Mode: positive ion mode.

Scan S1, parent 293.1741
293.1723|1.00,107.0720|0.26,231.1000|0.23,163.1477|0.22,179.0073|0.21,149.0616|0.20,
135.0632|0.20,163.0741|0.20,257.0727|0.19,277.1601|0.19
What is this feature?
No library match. Formula: undetermined. Fragments with one fitting formula: 163.1477 C12H19+. tR 6.5 min.

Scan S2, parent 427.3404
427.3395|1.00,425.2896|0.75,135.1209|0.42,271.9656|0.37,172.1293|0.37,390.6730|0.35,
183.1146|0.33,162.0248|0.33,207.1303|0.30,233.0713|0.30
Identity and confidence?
Best ion formula, uncertain: C23H48NaO5+. Another ion of the same compound would help confirm this. Some main peaks are unassigned, so the spectrum may be mixed. tR 7.8 min.

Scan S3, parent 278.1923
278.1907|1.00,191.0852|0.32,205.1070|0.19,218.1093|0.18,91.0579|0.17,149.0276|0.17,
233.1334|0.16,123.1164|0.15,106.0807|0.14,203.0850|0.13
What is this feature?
Best ion formula, uncertain: C20H24N+. tR 6.6 min.

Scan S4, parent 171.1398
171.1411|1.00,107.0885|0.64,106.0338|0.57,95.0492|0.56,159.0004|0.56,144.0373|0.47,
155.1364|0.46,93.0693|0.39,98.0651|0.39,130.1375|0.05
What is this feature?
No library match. Formula: undetermined. tR 7.4 min.

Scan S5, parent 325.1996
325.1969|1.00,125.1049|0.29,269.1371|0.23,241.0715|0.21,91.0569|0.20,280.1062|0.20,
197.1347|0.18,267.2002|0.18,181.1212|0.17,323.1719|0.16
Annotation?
Best ion formula, uncertain: C16H30NaO5+. Another ion of the same compound would help confirm this. tR 6.7 min.

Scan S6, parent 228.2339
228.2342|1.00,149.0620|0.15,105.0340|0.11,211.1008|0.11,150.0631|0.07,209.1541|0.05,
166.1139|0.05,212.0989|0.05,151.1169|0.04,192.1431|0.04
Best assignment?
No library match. Formula: undetermined. tR 7.3 min.

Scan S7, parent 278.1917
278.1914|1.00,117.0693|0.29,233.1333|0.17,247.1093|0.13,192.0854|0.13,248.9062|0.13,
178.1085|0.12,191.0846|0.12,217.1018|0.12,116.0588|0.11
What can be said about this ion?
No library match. Formula: undetermined. Neutral losses: C2H7N to 233.1333. Fragments with one fitting formula: 117.0693 C9H9+. tR 7.2 min.

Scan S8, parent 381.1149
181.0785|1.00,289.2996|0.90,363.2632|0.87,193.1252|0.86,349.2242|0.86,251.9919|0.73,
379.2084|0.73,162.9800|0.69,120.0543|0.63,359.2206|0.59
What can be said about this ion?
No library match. Formula: undetermined. Fragments with one fitting formula: 120.0543 C6H6N3+. tR 7.0 min.

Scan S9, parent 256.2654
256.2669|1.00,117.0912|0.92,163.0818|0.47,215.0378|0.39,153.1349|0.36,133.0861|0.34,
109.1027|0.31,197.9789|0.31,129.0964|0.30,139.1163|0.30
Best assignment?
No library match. Formula: undetermined. tR 7.2 min.

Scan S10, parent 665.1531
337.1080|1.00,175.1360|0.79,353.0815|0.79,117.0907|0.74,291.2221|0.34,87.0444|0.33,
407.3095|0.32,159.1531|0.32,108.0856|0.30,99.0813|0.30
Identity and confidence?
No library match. Formula: undetermined. Fragments with one fitting formula: 117.0907 C6H13O2+, 87.0444 C4H7O2+. tR 7.9 min.

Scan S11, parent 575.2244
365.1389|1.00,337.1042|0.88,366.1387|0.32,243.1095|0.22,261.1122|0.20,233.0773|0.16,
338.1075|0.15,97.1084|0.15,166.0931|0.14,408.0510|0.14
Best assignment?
Likely formula C31H36O9 ([M+Na]+, ion C31H36NaO9+). This scan alone may not settle the call. (p = 0.74). tR 6.7 min.
Assigned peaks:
365.1389 = C22H21O5+
261.1122 = C15H17O4+
233.0773 = C11H14NaO4+

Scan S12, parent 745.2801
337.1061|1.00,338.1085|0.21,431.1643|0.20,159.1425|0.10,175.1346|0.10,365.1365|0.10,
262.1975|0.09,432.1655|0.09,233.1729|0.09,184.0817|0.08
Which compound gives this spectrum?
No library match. Formula: undetermined. tR 8.1 min.

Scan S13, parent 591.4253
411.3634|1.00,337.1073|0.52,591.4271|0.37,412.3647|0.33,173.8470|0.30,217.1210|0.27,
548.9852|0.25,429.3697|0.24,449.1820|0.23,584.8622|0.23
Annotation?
Best ion formula, uncertain: C35H59O7+. Some main peaks are unassigned, so the spectrum may be mixed. tR 7.3 min.

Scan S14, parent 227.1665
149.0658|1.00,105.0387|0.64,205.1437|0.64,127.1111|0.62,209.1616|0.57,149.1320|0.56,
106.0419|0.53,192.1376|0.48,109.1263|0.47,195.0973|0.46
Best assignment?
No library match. Formula: undetermined. tR 6.9 min.

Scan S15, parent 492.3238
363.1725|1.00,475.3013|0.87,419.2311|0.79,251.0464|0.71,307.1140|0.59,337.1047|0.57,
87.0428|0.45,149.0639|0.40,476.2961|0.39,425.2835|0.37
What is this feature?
Best ion formula, uncertain: C28H47NO4P+. tR 7.4 min.

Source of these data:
Organism: Homo sapiens
MS platform: maXis
Preparation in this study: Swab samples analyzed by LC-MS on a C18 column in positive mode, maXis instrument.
Material: surfboard swab
Method: C18 column, positive mode, maXis
Data set: Surferbiome London
